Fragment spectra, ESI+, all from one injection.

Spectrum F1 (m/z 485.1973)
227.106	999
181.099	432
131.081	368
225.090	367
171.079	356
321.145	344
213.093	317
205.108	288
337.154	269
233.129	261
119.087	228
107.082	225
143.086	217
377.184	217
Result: By mass alone: 143.086 C11H11+. No formula scored well. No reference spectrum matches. Elutes at 17.0 min.

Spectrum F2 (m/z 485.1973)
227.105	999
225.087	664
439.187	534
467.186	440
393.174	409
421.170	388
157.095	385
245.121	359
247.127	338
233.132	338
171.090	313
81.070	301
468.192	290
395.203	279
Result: Neutral losses: H2O to 467.186. By mass alone: 81.070 C6H9+. No formula scored well. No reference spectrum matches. Elutes at 17.1 min.

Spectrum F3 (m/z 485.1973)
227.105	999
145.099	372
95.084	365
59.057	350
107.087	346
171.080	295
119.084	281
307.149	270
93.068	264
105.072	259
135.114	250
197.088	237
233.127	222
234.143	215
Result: No formula scored well. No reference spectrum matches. Elutes at 17.1 min.

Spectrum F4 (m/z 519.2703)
271.130	999
365.169	210	C21H26NaO4+
111.093	133
107.083	127
105.069	121	C8H9+
93.070	119	C7H9+
151.071	119
332.141	97
121.094	96
161.091	95
91.054	90	C7H7+
187.108	88	C11H16NaO+
85.060	77
189.093	68
Result: Tentative composition C30H40NaO6+. Elutes at 17.1 min.

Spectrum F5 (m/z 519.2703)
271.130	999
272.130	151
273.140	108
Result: Tentative composition C30H40NaO6+. Elutes at 17.1 min.

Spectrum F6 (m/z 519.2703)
271.128	999	C15H20NaO3+
272.127	176
119.083	132
191.097	116
133.063	109	C7H10NaO+
365.177	87
59.059	84
173.129	82
333.124	82
109.062	82	C5H10NaO+
171.111	82
121.061	79	C6H10NaO+
247.133	76	C15H19O3+
105.068	75
Result: Tentative composition C30H40NaO6+. Elutes at 17.1 min.

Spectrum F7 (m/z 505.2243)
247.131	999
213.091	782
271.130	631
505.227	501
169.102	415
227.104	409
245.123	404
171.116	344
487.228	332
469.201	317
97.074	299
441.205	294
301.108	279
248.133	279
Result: Neutral losses: 2 H2O to 469.201. By mass alone: 171.116 C13H15+. No formula scored well. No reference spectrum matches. Elutes at 17.1 min.

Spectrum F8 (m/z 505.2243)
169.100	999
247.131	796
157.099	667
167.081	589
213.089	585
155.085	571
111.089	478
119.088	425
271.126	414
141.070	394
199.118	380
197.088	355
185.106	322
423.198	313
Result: By mass alone: 169.100 C13H13+, 155.085 C12H11+, 141.070 C11H9+. No formula scored well. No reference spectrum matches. Elutes at 17.2 min.

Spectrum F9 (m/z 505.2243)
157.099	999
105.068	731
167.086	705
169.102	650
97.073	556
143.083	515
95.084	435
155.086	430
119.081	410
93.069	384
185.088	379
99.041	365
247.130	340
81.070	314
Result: By mass alone: 155.086 C12H11+, 81.070 C6H9+. No formula scored well. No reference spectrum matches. Elutes at 17.2 min.

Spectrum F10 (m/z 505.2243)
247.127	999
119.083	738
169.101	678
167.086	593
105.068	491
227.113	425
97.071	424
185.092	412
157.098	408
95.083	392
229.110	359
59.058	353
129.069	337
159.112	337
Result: By mass alone: 169.101 C13H13+, 129.069 C10H9+. No formula scored well. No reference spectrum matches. Elutes at 17.2 min.

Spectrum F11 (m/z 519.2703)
271.129	999	C15H20NaO3+
133.100	349	C10H13+
273.149	336	C17H21O3+
107.085	331	C8H11+
97.077	306
59.059	266
229.120	227
125.096	214	C8H13O+
111.091	205
97.101	205	C7H13+
93.074	200
179.067	195	C8H12NaO3+
121.060	190
159.112	190
Result: The ion is C30H40NaO6+. A better scan would help confirm this. Elutes at 17.2 min.

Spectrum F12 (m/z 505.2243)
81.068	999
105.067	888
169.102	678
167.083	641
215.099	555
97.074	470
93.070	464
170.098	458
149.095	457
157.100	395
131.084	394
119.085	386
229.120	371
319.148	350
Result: By mass alone: 157.100 C12H13+, 119.085 C9H11+, 93.070 C7H9+. No formula scored well. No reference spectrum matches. Elutes at 17.2 min.

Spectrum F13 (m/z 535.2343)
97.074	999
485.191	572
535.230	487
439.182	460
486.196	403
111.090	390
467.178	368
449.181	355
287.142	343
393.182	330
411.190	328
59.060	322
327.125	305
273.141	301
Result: By mass alone: 59.060 C2H7N2+. No formula scored well. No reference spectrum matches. Elutes at 17.3 min.

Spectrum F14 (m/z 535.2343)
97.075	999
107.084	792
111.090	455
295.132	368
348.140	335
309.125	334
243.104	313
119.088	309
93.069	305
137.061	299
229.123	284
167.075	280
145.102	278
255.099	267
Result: By mass alone: 93.069 C7H9+. No formula scored well. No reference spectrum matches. Elutes at 17.3 min.

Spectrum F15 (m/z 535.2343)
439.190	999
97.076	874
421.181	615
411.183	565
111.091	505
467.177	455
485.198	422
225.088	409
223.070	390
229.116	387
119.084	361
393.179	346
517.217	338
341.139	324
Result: By mass alone: 111.091 C6H11N2+, 97.076 C5H9N2+. No formula scored well. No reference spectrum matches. Elutes at 17.3 min.

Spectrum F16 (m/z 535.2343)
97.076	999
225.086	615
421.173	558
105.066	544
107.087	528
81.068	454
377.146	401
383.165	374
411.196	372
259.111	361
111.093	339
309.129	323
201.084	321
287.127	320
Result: By mass alone: 97.076 C5H9N2+. No formula scored well. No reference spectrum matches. Elutes at 17.3 min.

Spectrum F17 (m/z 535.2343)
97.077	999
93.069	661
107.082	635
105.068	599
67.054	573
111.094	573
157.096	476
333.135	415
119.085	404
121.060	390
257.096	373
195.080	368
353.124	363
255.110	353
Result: Tentative composition C24H39O13+. This spectrum alone may not be enough to confirm it. Much of the strong signal is not assigned to this ion. Elutes at 17.3 min.

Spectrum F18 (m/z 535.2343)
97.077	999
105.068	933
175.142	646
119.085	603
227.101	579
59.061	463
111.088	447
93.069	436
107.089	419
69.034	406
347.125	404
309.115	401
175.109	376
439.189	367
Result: By mass alone: 119.085 C9H11+, 93.069 C7H9+, 69.034 C4H5O+, 59.061 C2H7N2+. No formula scored well. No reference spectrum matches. Elutes at 17.4 min.

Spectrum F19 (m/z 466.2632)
137.131	999	C10H17+
115.038	577	C5H7O3+
133.049	533	C5H9O4+
97.028	463	C5H5O2+
81.071	356
87.043	296	C4H7O2+
85.027	221	C4H5O2+
97.076	202
138.134	164
145.048	151	C6H9O4+
295.094	145
107.083	120
109.099	119
277.216	115	C18H29O2+
Result: Likely formula C21H36O10 ([M+NH4]+, ion C21H40NO10+). Elutes at 17.5 min.
Structure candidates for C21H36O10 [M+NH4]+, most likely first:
- CC1(C)C2CCC1(C)C(OC1OC(COC3OCC(O)(CO)C3O)C(O)C(O)C1O)C2 0.06
- Acuminoside, CC(C)=CCCC(C)=CCOC1OC(COC2OCC(O)(CO)C2O)C(O)C(O)C1O 0.05
- CC1(C)C2CCC(C2)C1COC1OC(COC2OCC(O)(CO)C2O)C(O)C(O)C1O 0.04
- other 0.85

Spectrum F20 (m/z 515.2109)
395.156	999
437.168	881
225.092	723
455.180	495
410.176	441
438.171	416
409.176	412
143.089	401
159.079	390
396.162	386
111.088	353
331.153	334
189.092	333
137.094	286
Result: No formula scored well. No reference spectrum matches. Elutes at 17.8 min.

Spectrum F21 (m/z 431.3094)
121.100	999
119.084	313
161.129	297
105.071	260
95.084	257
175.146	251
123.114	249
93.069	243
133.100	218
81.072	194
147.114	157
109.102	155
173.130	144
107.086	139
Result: By mass alone: 133.100 C10H13+, 109.102 C8H13+, 107.086 C8H11+. No formula scored well. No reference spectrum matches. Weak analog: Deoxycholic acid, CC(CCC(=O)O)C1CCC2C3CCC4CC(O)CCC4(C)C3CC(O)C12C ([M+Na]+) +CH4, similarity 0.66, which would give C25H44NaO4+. Elutes at 18.0 min.

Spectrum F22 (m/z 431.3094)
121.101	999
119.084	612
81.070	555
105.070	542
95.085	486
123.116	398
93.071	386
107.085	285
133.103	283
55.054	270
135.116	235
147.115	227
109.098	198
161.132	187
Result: By mass alone: 161.132 C12H17+, 135.116 C10H15+, 123.116 C9H15+, 121.101 C9H13+, 107.085 C8H11+, 105.070 C8H9+, 81.070 C6H9+, 55.054 C4H7+. No formula scored well. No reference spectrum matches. Elutes at 18.0 min.

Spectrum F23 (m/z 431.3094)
121.100	999	C9H13+
175.146	389	C13H19+
161.133	377	C12H17+
413.304	336
189.156	324
147.116	286	C11H15+
217.154	245	C10H21N2O3+
235.165	223	C10H23N2O4+
123.116	215	C9H15+
159.118	202
149.127	198	C6H17N2O2+
105.068	195	C8H9+
195.138	189	C12H19O2+
385.309	173
Result: Tentative composition C22H43N2O6+. This spectrum alone may not be enough to confirm it. Elutes at 18.0 min.
Structure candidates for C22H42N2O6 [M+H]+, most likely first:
- N-3-hydroxy-13-methyl-hexadecanoyl glycyl-serine, CC(C)CCCCCCCCCCCC(O)CC(=O)NCC(=O)NC(CO)C(=O)O 0.30
- CCCCCCCCCCCCCCC(O)CC(=O)NCC(=O)NC(CO)C(=O)O (in silico) 0.03
- other 0.67

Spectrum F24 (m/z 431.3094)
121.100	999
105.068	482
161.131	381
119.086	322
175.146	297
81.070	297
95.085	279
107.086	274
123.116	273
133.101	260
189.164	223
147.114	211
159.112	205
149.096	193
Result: By mass alone: 161.131 C12H17+, 133.101 C10H13+, 123.116 C9H15+, 95.085 C7H11+, 81.070 C6H9+. No formula scored well. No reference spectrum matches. Elutes at 18.0 min.

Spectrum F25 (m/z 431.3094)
121.101	999	C9H13+
105.070	737	C8H9+
123.116	625	C9H15+
107.084	571	C8H11+
119.085	559	C9H11+
147.116	504	C11H15+
133.099	492
95.083	450
93.070	423	C7H9+
81.070	419	C6H9+
175.141	329
161.134	262
97.071	260
67.054	250	C5H7+
Result: Tentative composition C22H43N2O6+. This spectrum alone may not be enough to confirm it. Elutes at 18.1 min.

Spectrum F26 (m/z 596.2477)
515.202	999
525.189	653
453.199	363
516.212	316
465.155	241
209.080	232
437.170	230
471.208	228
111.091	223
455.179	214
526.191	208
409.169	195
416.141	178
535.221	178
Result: By mass alone: 111.091 C6H11N2+. No formula scored well. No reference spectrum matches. Elutes at 18.3 min.

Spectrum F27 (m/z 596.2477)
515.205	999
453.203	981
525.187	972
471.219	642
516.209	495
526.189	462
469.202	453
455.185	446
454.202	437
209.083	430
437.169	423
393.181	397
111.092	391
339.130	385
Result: By mass alone: 111.092 C6H11N2+. No formula scored well. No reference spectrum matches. Elutes at 18.3 min.

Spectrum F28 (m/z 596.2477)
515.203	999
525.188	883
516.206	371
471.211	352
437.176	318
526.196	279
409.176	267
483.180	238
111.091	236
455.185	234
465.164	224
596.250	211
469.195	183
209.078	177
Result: No formula scored well. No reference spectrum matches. Elutes at 18.4 min.

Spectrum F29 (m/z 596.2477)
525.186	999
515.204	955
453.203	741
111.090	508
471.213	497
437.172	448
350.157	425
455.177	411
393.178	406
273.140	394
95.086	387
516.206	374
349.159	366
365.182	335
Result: By mass alone: 95.086 C7H11+. No formula scored well. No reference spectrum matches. Elutes at 18.4 min.

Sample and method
Sample origin: Sarcandra hainanensis
Instrument: 6520B Q-TOF LC/MS
Study design: UPLC-MS/MS profiling of a Sarcandra hainanensis plant extract to discover lindenane sesquiterpenoids. Runs differ only by the precursor m/z range acquired; there is no comparison between experimental groups.
Run details: material: plant extract
Project: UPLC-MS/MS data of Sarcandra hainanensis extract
